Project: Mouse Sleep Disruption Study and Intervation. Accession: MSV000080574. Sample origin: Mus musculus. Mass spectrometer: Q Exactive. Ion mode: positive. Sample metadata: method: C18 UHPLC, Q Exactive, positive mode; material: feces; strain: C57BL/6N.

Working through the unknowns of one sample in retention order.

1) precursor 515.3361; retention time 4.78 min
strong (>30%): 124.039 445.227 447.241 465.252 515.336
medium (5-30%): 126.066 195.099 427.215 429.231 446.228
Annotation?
Ion formula C31H47O6+; adduct and structure open. A better scan would help confirm this. Much of the strong signal is not assigned to this ion.

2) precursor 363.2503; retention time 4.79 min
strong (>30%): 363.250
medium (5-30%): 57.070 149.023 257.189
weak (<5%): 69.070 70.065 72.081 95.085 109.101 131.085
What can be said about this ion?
Small ions: 72.081 C4H10N+, 70.065 C4H8N+, 57.070 C4H9+. Commonly read as 70.065 (proline immonium), though other structures fit.

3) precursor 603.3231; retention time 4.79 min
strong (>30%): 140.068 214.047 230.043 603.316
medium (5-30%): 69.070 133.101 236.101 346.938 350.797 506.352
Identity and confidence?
Small ions: 133.101 C10H13+, 69.070 C5H9+.
